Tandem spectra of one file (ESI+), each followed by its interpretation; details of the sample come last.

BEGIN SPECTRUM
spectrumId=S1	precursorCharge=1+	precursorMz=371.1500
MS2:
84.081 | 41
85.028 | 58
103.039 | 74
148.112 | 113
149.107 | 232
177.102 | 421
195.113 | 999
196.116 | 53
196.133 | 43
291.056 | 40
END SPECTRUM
Small ions: 149.107 C9H13N2+, 148.112 C10H14N+, 103.039 C4H7O3+, 85.028 C4H5O2+. No confident formula. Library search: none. Observed at 122 s.

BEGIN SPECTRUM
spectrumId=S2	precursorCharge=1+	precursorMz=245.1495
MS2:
60.045 | 531 "C2H6NO+"
84.044 | 601 "C4H6NO+"
86.096 | 999 "C5H12N+"
87.100 | 431
96.044 | 701 "C5H6NO+"
103.054 | 448 "C8H7+"
130.050 | 942 "C5H8NO3+"
131.049 | 576 "C9H7O+"
132.102 | 474 "C6H14NO2+"
163.003 | 561
END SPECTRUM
[M+H]+ of C11H20N2O4; a weak lead is hexanoylglutamine, CCCCCC(=O)NC(CCC(N)=O)C(=O)O or something close to it. Likely class: Carboxylic acids and derivatives. Observed at 129 s.
Structure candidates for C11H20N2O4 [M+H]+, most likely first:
  hexanoylglutamine, CCCCCC(=O)NC(CCC(N)=O)C(=O)O: 0.42
  isocaproylglutamine, CC(C)CCC(=O)NC(CCC(N)=O)C(=O)O: 0.18
  not listed: 0.40

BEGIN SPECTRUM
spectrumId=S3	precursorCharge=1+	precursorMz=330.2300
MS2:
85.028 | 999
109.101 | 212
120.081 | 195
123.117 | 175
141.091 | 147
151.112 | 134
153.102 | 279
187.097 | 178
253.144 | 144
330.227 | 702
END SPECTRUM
Small ions: 151.112 C10H15O+, 123.117 C9H15+, 120.081 C8H10N+, 109.101 C8H13+, 85.028 C4H5O2+. Ranked ion formulas (unconfirmed): C16H33N3O2P+, score 0.24. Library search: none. Observed at 124 s.

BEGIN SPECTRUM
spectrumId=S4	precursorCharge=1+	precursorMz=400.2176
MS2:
61.040 | 999
86.096 | 623
95.085 | 350 "C7H11+"
103.039 | 872 "C4H7O3+"
107.049 | 266 "C7H7O+"
116.071 | 383
149.096 | 241 "C10H13O+"
189.127 | 180 "C13H17O+"
207.138 | 295 "C13H19O2+"
279.144 | 249 "C12H23O7+"
END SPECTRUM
The ion is C16H34NO10+. Likely class: Carboxylic acids and derivatives. This scan alone may not settle the call. Observed at 133 s.

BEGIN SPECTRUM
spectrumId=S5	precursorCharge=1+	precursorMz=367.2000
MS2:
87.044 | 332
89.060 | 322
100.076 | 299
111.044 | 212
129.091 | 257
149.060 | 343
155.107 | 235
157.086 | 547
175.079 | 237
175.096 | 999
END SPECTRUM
Small ions: 157.086 C8H13O3+, 155.107 C9H15O2+, 129.091 C7H13O2+, 111.044 C6H7O2+, 100.076 C5H10NO+, 89.060 C4H9O2+, 87.044 C4H7O2+. Ranked ion formulas (unconfirmed): C14H31N4O5S+, score 0.09. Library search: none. Observed at 128 s.

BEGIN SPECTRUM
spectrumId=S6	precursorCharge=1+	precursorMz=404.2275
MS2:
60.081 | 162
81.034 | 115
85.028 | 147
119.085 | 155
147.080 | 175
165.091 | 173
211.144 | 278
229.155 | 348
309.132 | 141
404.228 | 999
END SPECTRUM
Small ions: 119.085 C9H11+, 85.028 C4H5O2+, 81.034 C5H5O+, 60.081 C3H10N+. No confident formula. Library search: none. Observed at 132 s.

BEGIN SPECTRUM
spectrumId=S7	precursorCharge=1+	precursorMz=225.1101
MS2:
95.085 | 102 "C7H11+"
105.070 | 100 "C8H9+"
119.086 | 187 "C9H11+"
147.080 | 181 "C10H11O+ loss of H7NaO3"
161.096 | 350
165.090 | 109 "C10H13O2+ loss of H5NaO2"
179.070 | 153
189.088 | 130
207.097 | 103
225.108 | 999 "precursor"
END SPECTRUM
C10H18NaO4+; most likely C10H18O4 as [M+Na]+. No structure assigned. Another ion of the same compound would help confirm this. Observed at 134 s.

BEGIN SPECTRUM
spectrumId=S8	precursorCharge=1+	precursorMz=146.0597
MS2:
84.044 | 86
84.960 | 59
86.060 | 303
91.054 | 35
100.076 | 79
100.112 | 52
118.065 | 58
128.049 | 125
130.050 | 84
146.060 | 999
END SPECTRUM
The ion is C9H8NO+. Observed at 134 s.

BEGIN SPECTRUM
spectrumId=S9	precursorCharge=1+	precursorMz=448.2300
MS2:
116.071 | 631 "C5H10NO2+"
133.101 | 165 "C10H13+"
175.148 | 291 "C13H19+"
221.128 | 999 "C12H17N2O2+"
249.123 | 536
251.139 | 211 "C13H19N2O3+"
259.118 | 185 "C12H19O6+"
269.149 | 524 "C13H21N2O4+"
297.144 | 182 "C14H21N2O5+"
364.187 | 239 "C18H26N3O5+ loss of CH8O4"
END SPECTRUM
C19H34N3O9+; most likely C19H33N3O9 as [M+H]+. No structure assigned. Observed at 119 s.
Structure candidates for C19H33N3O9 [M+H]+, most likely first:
  CC(C)CC(NC(=O)CNCC(=O)C(O)C(O)C(O)CO)C(=O)N1CCCC1C(=O)O (in silico): 0.12
  CCC(C)C(NC(=O)CNCC(=O)C(O)C(O)C(O)CO)C(=O)N1CCCC1C(=O)O (in silico): 0.05
  not listed: 0.83

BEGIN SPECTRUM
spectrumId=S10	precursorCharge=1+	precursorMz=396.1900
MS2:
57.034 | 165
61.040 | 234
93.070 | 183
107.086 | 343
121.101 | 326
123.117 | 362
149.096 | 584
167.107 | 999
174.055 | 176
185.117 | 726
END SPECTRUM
Small ions: 149.096 C10H13O+, 123.117 C9H15+, 121.101 C9H13+, 107.086 C8H11+, 93.070 C7H9+, 57.034 C3H5O+. No confident formula. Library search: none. Observed at 121 s.

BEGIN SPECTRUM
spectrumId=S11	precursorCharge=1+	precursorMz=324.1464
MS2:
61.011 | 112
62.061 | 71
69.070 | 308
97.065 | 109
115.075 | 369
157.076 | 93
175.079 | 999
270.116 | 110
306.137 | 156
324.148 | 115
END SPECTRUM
Precursor loses H2O to 306.137, 3 H2O to 270.116. Small ions: 157.076 C10H9N2+, 115.075 C6H11O2+, 97.065 C6H9O+, 69.070 C5H9+, 62.061 C2H8NO+. Ranked ion formulas (unconfirmed): C13H26NO6S+, score 0.24. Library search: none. Observed at 124 s.

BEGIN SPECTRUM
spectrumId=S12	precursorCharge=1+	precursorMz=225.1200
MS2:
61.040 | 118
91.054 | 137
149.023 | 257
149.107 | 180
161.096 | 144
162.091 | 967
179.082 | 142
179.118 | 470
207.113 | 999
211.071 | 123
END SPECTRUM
No confident formula. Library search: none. Observed at 119 s.

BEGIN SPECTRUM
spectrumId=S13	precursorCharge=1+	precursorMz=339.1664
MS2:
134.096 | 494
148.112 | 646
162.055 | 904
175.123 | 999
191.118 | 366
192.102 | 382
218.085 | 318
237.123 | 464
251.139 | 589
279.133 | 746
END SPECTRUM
Small ions: 148.112 C10H14N+, 134.096 C9H12N+. Ranked ion formulas (unconfirmed): C15H23N4O5+, score 0.27. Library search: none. Observed at 131 s.

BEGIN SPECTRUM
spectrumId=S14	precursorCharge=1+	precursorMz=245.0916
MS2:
84.081 | 318
86.096 | 999
96.044 | 295 "C5H6NO+"
103.054 | 215 "C8H7+"
130.050 | 551 "C5H8NO3+"
131.049 | 254 "C9H7O+"
157.076 | 974 "C10H9N2+ loss of C3H4O3"
158.060 | 360 "C10H8NO+ loss of C3H5NO2"
175.087 | 235 "C10H11N2O+ loss of C3H2O2"
199.087 | 249 "C12H11N2O+ loss of CH2O2"
END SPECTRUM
The ion is C13H13N2O3+. Observed at 124 s.

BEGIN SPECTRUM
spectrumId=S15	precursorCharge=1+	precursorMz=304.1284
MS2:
83.060 | 35
84.044 | 53 "C4H6NO+"
129.066 | 138 "C5H9N2O2+"
130.051 | 178 "C5H8NO3+ (piece *C(CCC(N)=O)C(=O)O)"
130.065 | 999 "C9H8N+ indolylmethyl (quinolinium)"
131.069 | 37
147.076 | 170 "C5H11N2O3+ (piece *NC(CCC(N)=O)C(=O)O)"
158.060 | 120 "C10H8NO+ (piece *C(=O)Cc1c[nH]c2ccccc12)"
175.086 | 56 "C10H11N2O+ (piece *NC(=O)Cc1c[nH]c2ccccc12)"
241.097 | 42 "C14H13N2O2+ loss of CH5NO2"
END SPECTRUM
[M+H]+ of C15H17N3O4, probably indol-3-ylacetylglutamine, NC(=O)CCC(NC(=O)Cc1c[nH]c2ccccc12)C(=O)O. Likely class: Carboxylic acids and derivatives. Observed at 134 s.
Structure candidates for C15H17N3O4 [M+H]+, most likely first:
  indol-3-ylacetylglutamine, NC(=O)CCC(NC(=O)Cc1c[nH]c2ccccc12)C(=O)O: 0.72
  not listed: 0.28

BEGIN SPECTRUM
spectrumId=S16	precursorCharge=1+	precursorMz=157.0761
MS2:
70.065 | 78
83.049 | 143
97.065 | 159
110.071 | 132
112.076 | 94
114.066 | 172
130.065 | 999 "C9H8N+ loss of HCN"
135.008 | 100
139.076 | 99
157.076 | 571 "precursor"
END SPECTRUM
C10H9N2+; most likely C10H8N2 as [M+H]+. No structure assigned. This scan alone may not settle the call. Observed at 116 s.

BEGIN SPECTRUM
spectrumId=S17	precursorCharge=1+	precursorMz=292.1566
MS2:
60.081 | 82 "C3H10N+"
85.028 | 109 "C4H5O2+"
89.042 | 999 "C4H9S+"
130.086 | 43 "C6H12NO2+"
144.102 | 26
145.050 | 24
185.081 | 43 "C9H13O4+"
233.084 | 44 "C10H17O4S+ loss of C3H9N"
292.157 | 480 "precursor"
END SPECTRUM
Tentative composition C13H26NO4S+. This scan alone may not settle the call. Observed at 133 s.

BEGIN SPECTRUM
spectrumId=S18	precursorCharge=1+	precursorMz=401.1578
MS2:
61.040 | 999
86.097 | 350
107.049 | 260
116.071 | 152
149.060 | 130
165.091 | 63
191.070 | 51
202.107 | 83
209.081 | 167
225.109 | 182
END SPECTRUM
Small ions: 116.071 C5H10NO2+, 107.049 C7H7O+, 86.097 C5H12N+. No confident formula. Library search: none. Observed at 123 s.

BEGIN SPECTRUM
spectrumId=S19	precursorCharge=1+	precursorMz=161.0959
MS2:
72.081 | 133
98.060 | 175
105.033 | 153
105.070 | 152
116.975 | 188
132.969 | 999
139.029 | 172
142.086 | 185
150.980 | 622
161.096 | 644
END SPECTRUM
Tentative composition C11H13O+. Some main peaks are unassigned, so the spectrum may be mixed. Observed at 130 s.

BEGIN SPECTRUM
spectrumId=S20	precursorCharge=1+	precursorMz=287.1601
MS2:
81.070 | 500 "C6H9+"
95.085 | 329 "C7H11+"
99.080 | 999 "C6H11O+"
123.080 | 196 "C8H11O+"
129.066 | 369 "C5H9N2O2+"
130.050 | 640 "C5H8NO3+"
141.091 | 450 "C8H13O2+"
147.076 | 444 "C5H11N2O3+"
158.117 | 527 "C8H16NO2+"
287.161 | 211 "precursor"
END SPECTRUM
C13H23N2O5+; most likely C13H22N2O5 as [M+H]+. No structure assigned. Likely class: Carboxylic acids and derivatives. Observed at 128 s.

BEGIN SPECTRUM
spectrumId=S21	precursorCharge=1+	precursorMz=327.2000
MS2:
73.029 | 42 "C3H5O2+"
84.081 | 42
85.028 | 88 "C4H5O2+"
89.060 | 999 "C4H9O2+ (piece *CCOCCO)"
99.044 | 349 "C5H7O2+"
117.055 | 47 "C5H9O3+"
133.086 | 497 "C6H13O3+ (piece *CCOCCOCCO)"
152.071 | 694
177.112 | 104 "C8H17O4+ (piece *CCOCCOCCOCCO)"
327.196 | 55
END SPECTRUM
[M+H]+ of C14H30O8, probably heptaethylene glycol, OCCOCCOCCOCCOCCOCCOCCO. Likely class: Organooxygen compounds. Observed at 130 s.
Structure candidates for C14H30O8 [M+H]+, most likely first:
  heptaethylene glycol, OCCOCCOCCOCCOCCOCCOCCO: 0.78
  not listed: 0.22

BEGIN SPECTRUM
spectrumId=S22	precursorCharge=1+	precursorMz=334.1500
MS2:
72.081 | 84 "C4H10N+"
85.028 | 140 "C4H5O2+"
86.097 | 103 "C5H12N+"
97.065 | 77 "C6H9O+"
130.065 | 55 "C9H8N+"
132.102 | 56 "C6H14NO2+"
141.018 | 63 "C6H5O4+"
158.118 | 999 "C8H16NO2+"
162.022 | 89
200.128 | 56 "C10H18NO3+"
END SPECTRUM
C14H24NO8+; most likely C14H23NO8 as [M+H]+. No structure assigned. Observed at 120 s.

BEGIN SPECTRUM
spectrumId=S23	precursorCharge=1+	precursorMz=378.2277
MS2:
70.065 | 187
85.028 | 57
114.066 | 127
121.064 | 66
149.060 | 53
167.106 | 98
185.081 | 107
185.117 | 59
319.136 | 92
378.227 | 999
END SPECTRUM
Small ions: 114.066 C4H8N3O+, 85.028 C4H5O2+, 70.065 C4H8N+. No confident formula. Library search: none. Observed at 125 s.

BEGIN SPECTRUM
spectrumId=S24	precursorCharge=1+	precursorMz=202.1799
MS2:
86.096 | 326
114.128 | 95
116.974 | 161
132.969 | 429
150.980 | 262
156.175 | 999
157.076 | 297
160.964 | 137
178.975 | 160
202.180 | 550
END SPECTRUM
C11H24NO2+; most likely C11H23NO2 as [M+H]+. No structure assigned. Observed at 117 s.

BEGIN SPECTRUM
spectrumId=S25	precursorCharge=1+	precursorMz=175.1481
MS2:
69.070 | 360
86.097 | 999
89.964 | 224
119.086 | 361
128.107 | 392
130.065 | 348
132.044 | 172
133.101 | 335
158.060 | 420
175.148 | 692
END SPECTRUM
Precursor loses C3H6 to 133.101, C4H8 to 119.086. Small ions: 133.101 C10H13+, 119.086 C9H11+, 69.070 C5H9+. No confident formula. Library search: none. Observed at 119 s.

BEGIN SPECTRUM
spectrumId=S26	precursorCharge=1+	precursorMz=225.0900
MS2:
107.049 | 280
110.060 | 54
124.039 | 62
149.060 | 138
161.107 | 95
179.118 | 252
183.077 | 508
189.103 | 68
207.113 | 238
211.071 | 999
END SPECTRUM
Small ions: 161.107 C10H13N2+, 107.049 C7H7O+. No confident formula. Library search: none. Observed at 124 s.

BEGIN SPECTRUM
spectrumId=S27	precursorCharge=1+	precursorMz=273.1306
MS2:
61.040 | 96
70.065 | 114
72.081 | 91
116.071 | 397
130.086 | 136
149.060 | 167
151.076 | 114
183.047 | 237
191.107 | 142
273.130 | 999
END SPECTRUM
Small ions: 116.071 C5H10NO2+, 72.081 C4H10N+, 70.065 C4H8N+. No confident formula. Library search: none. Observed at 120 s.

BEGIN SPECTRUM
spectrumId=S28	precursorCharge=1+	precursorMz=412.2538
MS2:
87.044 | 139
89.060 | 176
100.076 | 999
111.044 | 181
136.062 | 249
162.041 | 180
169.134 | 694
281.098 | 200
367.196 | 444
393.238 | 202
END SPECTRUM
Precursor loses C2H7N to 367.196. Small ions: 169.134 C9H17N2O+, 162.041 C6H4N5O+, 136.062 C5H6N5+, 111.044 C6H7O2+, 100.076 C5H10NO+, 89.060 C4H9O2+, 87.044 C4H7O2+. No confident formula. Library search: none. Observed at 124 s.

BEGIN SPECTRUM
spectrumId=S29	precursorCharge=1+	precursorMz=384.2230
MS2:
120.081 | 999
149.060 | 504 "C9H9O2+"
150.058 | 345
162.091 | 205 "C10H12NO+"
207.113 | 276
208.133 | 500 "C12H18NO2+"
208.169 | 556 "C13H22NO+"
209.081 | 265 "C11H13O4+"
237.090 | 227
367.197 | 233 "C16H31O9+ loss of NH3"
END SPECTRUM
Tentative composition C16H34NO9+. This scan alone may not settle the call. Observed at 128 s.

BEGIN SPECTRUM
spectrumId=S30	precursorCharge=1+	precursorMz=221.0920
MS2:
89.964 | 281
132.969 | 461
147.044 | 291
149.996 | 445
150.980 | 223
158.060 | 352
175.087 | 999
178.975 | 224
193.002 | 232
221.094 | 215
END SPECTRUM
C11H13N2O3+; most likely C11H12N2O3 as [M+H]+. No structure assigned. Observed at 116 s.

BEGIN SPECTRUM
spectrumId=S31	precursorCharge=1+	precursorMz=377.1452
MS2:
114.066 | 853 "C4H8N3O+"
120.081 | 167 "C8H10N+"
130.065 | 291 "C9H8N+"
146.060 | 174 "C9H8NO+"
159.092 | 519 "C10H11N2+"
185.080 | 154 "C7H11N3O3+•"
188.071 | 999 "C11H10NO2+"
205.097 | 415 "C11H13N2O2+"
291.042 | 223
313.129 | 159 "C16H17N4O3+ loss of CH2O2 + H2O"
END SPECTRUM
Likely NC(CC(=O)O)C(=O)NCC(=O)NC(Cc1c[nH]c2ccccc12)C(=O)O or a close isomer (C17H20N4O6, [M+H]+). Observed at 116 s.
Structure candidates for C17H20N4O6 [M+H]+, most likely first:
  NC(CC(=O)O)C(=O)NCC(=O)NC(Cc1c[nH]c2ccccc12)C(=O)O: 0.73
  NCC(=O)NC(CC(=O)O)C(=O)NC(Cc1c[nH]c2ccccc12)C(=O)O: 0.03
  not listed: 0.24

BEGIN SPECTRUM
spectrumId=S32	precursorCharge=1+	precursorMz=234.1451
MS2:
61.040 | 115
86.096 | 550 "C5H12N+"
93.070 | 45 "C7H9+"
105.033 | 85 "C7H5O+"
128.107 | 999 "C7H14NO+"
132.102 | 221 "C6H14NO2+"
156.102 | 100 "C8H14NO2+ loss of CH6N2O2"
173.081 | 47 "C8H13O4+ loss of CH7N3"
174.112 | 153 "C8H16NO3+ loss of CH4N2O"
217.107 | 76
END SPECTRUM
Tentative composition C9H20N3O4+. Observed at 125 s.

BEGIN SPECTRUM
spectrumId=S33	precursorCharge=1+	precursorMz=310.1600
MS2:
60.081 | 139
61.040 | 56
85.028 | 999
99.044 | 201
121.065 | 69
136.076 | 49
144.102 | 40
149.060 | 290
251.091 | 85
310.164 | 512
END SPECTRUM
Small ions: 121.065 C8H9O+, 99.044 C5H7O2+, 85.028 C4H5O2+, 60.081 C3H10N+. Ranked ion formulas (unconfirmed): C11H24N3O7+, score 0.25. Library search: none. Observed at 129 s.

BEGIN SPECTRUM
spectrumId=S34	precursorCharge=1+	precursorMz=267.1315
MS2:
85.028 | 254 "C4H5O2+"
130.050 | 105 "C5H8NO3+"
134.096 | 150 "C9H12N+"
136.076 | 94 "C8H10NO+"
151.048 | 119 "C5H8N2NaO2+"
152.032 | 168 "C5H7NNaO3+"
169.058 | 203 "C5H10N2NaO3+ loss of C6H10O"
178.032 | 417
250.105 | 157 "C11H17NNaO4+ loss of NH3"
267.132 | 999 "precursor"
END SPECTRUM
The ion is C11H20N2NaO4+. Likely class: Carboxylic acids and derivatives. Observed at 134 s.

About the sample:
Sample origin: Homo sapiens
Instrument: Q Exactive
Preparation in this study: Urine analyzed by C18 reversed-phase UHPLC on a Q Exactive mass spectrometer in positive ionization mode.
Material: urine
Clinical group: healthy
Method: C18 RP-UHPLC positive mode, Q Exactive
Title: SEED Grants - - Urine
Tags: GNPS, Urine, SEED Grants, Metabolomics
